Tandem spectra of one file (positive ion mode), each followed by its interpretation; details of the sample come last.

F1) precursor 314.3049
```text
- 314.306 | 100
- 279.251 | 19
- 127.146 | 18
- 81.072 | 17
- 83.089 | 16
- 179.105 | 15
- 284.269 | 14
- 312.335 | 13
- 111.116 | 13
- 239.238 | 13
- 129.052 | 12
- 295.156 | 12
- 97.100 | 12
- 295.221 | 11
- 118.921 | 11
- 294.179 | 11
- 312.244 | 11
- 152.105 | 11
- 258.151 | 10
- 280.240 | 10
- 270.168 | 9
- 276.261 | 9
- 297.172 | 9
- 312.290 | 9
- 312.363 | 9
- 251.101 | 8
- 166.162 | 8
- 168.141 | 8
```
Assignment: Best ion formula, uncertain: C19H40NO2+. Retention time: 9.4 min.

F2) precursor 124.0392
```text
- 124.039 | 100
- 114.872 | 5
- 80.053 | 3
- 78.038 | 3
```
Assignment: Composition C6H6NO2+; not identified further. Retention time: 9.4 min.

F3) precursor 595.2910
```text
- 595.291 | 100 precursor
- 535.268 | 15 C33H35N4O3+ loss of C2H4O2
- 448.226 | 7 C31H30NO2+
- 463.246 | 6
- 536.272 | 6
- 433.201 | 6
- 593.474 | 5
- 447.217 | 5
- 580.267 | 4 C34H36N4O5+•
- 462.243 | 4 C32H32NO2+
- 566.242 | 4
- 520.248 | 3 C34H34NO4+ loss of CH5N3O
- 480.279 | 3 C32H36N2O2+•
- 521.257 | 3
- 420.227 | 3 C25H30N3O3+
- 593.335 | 3
- 435.257 | 3 C31H33NO+•
- 537.280 | 2
- 570.317 | 2
- 505.222 | 2 C31H29N4O3+ loss of C4H10O2
- 337.256 | 2
- 491.199 | 2
- 494.274 | 2
- 551.235 | 2
- 552.269 | 2
- 581.275 | 2 C34H37N4O5+ loss of CH2
- 421.244 | 2
- 418.173 | 2 C33H22+•
```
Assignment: Best ion formula, uncertain: C35H39N4O5+. A better scan would help confirm this. Confidence 0.81. Retention time: 9.4 min.

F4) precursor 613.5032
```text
- 297.242 | 100 C18H33O3+
- 595.494 | 86 C36H67O6+ loss of H2O
- 279.233 | 82 C18H31O2+
- 315.251 | 67 C18H35O4+
- 593.478 | 51
- 261.216 | 44
- 611.482 | 40
- 280.234 | 38
- 610.469 | 29
- 596.497 | 27
- 281.252 | 22
- 123.116 | 19 C9H15+
- 161.132 | 17 C12H17+
- 316.252 | 16
- 299.259 | 15 C18H35O3+
- 611.434 | 15
- 109.101 | 14 C8H13+
- 263.228 | 13
- 298.244 | 13
- 159.115 | 12
- 151.147 | 12 C11H19+
- 313.230 | 12
- 95.085 | 12 C7H11+
- 179.144 | 12
- 597.497 | 12
- 209.160 | 11
- 262.230 | 11 C18H30O+•
- 271.117 | 11 C13H19O6+
```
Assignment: Best ion formula, uncertain: C36H69O7+. Confidence 0.87. Retention time: 9.4 min.

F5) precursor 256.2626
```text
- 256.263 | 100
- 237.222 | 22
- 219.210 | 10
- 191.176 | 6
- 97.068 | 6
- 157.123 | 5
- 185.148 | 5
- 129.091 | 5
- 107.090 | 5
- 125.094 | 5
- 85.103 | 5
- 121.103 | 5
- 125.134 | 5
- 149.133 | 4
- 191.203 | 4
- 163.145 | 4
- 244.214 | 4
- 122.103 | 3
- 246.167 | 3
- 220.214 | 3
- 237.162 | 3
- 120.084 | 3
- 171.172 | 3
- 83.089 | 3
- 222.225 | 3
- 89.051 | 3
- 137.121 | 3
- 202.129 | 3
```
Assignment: Best ion formula, uncertain: C16H34NO+. Retention time: 9.5 min.

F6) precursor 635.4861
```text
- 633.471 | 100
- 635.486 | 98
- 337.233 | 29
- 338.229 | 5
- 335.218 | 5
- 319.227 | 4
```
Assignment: Best ion formula, uncertain: C36H68NaO7+. This ion alone may not settle the call. Retention time: 9.5 min.

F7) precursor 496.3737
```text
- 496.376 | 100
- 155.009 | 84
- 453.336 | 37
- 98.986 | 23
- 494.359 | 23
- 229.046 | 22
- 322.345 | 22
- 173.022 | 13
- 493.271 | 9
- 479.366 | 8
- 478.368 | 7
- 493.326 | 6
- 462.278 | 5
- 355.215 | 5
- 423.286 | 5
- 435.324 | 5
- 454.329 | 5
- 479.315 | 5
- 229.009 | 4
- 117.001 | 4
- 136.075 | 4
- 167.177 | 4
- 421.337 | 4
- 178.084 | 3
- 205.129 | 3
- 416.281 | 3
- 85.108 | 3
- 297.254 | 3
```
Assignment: Best ion formula, uncertain: C25H55NO6P+. A better scan would help confirm this. Retention time: 9.5 min.

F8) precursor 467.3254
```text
- 188.070 | 100 C11H10NO2+
- 205.097 | 54 C11H13N2O2+
- 159.091 | 34 C10H11N2+
- 146.059 | 25
- 339.288 | 23 C21H39O3+
- 465.335 | 17
- 421.326 | 15
- 189.071 | 12
- 118.064 | 11 C8H8N+
- 123.044 | 8 C7H7O2+
- 170.061 | 7 C11H8NO+
- 465.270 | 7
- 117.057 | 7
- 130.067 | 6
- 340.289 | 6
- 419.264 | 6
- 447.349 | 6
- 206.095 | 5 C15H12N+
- 183.044 | 5 C12H7O2+
- 433.315 | 4
- 191.178 | 4
- 205.070 | 4
- 205.128 | 4
- 389.200 | 4
- 447.261 | 4
```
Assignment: Ion C29H43N2O3+, likely [M+H]+ of C29H42N2O3; structure open. Class: Carboxylic acids and derivatives. Confidence 0.82. Retention time: 9.5 min.

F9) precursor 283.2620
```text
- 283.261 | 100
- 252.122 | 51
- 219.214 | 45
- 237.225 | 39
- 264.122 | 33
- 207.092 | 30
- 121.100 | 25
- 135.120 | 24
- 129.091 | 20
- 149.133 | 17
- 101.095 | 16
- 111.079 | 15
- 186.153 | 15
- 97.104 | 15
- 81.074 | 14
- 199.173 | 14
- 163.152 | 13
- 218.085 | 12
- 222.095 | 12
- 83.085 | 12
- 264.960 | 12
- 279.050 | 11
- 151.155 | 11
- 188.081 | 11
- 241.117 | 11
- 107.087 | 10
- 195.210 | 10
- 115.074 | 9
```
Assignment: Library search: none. Formula: undetermined. Low-mass fragments fit 83.085 C6H11+. Retention time: 9.5 min.

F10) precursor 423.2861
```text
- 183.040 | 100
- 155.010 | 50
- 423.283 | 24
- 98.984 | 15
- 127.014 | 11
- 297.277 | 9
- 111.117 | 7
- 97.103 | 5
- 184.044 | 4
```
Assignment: Best ion formula, uncertain: C21H44O6P+. A better scan would help confirm this. Retention time: 9.5 min.

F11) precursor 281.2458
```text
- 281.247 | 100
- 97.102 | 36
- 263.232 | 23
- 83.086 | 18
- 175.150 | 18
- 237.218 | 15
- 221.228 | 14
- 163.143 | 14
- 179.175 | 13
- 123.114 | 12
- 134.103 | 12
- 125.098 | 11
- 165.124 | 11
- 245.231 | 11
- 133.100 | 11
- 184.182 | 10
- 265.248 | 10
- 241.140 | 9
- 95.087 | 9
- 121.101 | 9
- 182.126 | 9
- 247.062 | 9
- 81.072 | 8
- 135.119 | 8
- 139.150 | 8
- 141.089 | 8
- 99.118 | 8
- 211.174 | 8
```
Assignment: Best ion formula, uncertain: C18H33O2+. Retention time: 9.5 min.

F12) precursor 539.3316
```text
- 145.086 | 100 C7H13O3+
- 537.285 | 47
- 521.326 | 24 C26H50O8P+ loss of H2O
- 281.072 | 15
- 146.090 | 12
- 155.011 | 10 C3H8O5P+
- 536.308 | 9
- 225.053 | 7
- 509.289 | 5 C24H46O9P+ loss of C2H6
- 89.062 | 5
```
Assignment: Best ion formula, uncertain: C26H52O9P+. Retention time: 9.5 min.

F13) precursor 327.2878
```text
- 263.236 | 100 C18H31O+ loss of C2H8O2
- 281.246 | 92
- 245.225 | 56
- 97.102 | 39 C7H13+
- 83.087 | 34
- 111.117 | 32 C8H15+
- 95.087 | 27
- 327.287 | 26 precursor
- 149.132 | 25 C11H17+
- 81.071 | 23
- 121.101 | 21 C9H13+
- 135.117 | 20 C10H15+
- 264.238 | 20
- 109.102 | 20 C8H13+
- 282.250 | 17
- 163.147 | 16
- 123.116 | 16 C9H15+
- 179.142 | 15 C12H19O+
- 125.132 | 15 C9H17+
- 181.157 | 13
- 246.228 | 13
- 147.116 | 12 C11H15+
- 193.157 | 11
- 133.101 | 11 C10H13+
- 151.111 | 11 C10H15O+
- 167.143 | 10 C11H19O+
- 165.126 | 10 C11H17O+
- 189.163 | 10
```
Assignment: Composition C20H39O3+; not identified further. A better scan would help confirm this. Confidence 0.94. Retention time: 9.5 min.

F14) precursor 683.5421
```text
- 353.265 | 100 C19H38NaO4+
- 354.268 | 22
- 349.270 | 16 C20H38NaO3+
- 350.269 | 15
```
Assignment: Best ion formula, uncertain: C38H76NaO8+. Confidence 0.65. Retention time: 9.5 min.

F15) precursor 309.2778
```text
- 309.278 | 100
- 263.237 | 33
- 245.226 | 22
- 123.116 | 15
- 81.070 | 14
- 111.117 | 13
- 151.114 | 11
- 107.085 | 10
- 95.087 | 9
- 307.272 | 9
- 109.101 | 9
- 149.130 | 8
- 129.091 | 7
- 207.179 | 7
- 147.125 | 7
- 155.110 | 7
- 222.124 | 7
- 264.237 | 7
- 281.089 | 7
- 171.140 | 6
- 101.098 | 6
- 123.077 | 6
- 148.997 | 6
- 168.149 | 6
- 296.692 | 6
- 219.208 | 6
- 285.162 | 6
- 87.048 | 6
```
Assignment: Composition C20H37O2+; not identified further. Retention time: 9.6 min.

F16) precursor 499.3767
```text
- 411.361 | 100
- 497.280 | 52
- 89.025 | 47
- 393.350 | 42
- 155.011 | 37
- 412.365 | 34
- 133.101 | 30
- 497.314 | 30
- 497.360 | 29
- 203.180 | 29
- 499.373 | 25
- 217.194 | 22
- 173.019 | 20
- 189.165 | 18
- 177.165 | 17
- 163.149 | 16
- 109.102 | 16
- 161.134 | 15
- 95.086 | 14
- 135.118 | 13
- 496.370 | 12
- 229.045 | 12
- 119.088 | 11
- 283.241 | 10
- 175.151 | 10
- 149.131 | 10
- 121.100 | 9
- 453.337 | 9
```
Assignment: Composition C32H51O4+; not identified further. A better scan would help confirm this. Retention time: 9.6 min.

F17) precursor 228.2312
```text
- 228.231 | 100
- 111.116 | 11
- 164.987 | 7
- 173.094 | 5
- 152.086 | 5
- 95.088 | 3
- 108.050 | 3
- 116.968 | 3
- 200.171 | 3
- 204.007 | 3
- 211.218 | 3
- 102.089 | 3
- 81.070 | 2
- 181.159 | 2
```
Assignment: Best ion formula, uncertain: C14H30NO+. Retention time: 9.6 min.

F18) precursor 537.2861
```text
- 537.287 | 100 precursor
- 509.290 | 13 C32H37N4O2+ loss of CO
- 145.086 | 6 C7H13O3+
- 104.107 | 6 C5H14NO+
- 437.270 | 6 C29H33N4+
- 510.299 | 6
- 497.275 | 6
- 522.263 | 6 C32H34N4O3+•
- 535.309 | 5
- 449.240 | 5
- 421.238 | 5 C28H29N4+
- 407.224 | 4 C27H27N4+
- 411.365 | 4
- 422.245 | 4 C25H32N3O3+
- 438.272 | 3
- 184.073 | 3
- 436.254 | 3
- 508.238 | 2
- 435.214 | 2
- 363.177 | 2
- 521.320 | 2
- 376.274 | 2
- 463.241 | 2
- 420.230 | 2 C25H30N3O3+
- 450.266 | 2 C31H34N2O+•
- 392.188 | 2 C27H24N2O+•
- 493.222 | 2 C30H29N4O3+ loss of C3H8
- 494.265 | 2
```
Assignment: Ion C33H37N4O3+, likely [M+H]+ of C33H36N4O3; structure open. A better scan would help confirm this. Confidence 0.74. Retention time: 9.6 min.

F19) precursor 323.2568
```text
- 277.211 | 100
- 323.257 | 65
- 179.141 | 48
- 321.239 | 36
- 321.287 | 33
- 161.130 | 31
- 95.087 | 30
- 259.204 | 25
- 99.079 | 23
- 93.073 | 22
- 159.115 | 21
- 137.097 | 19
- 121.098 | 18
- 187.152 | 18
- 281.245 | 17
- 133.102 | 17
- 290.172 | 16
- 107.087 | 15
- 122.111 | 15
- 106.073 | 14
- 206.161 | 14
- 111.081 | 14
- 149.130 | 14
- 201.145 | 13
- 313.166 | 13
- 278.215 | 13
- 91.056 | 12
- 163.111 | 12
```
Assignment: Composition C20H35O3+; not identified further. Much of the strong signal is not assigned to this ion. Retention time: 9.6 min.

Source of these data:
Species: Mus musculus
Instrument: maXis
Sample: time: 2-3 months; antibiotics: none; extract: ethanol-water (9:1); method: reverse phase C18, ESI positive, maXis Impact HD; treatment: normal chow diet; material: feces; strain: FVB
Title: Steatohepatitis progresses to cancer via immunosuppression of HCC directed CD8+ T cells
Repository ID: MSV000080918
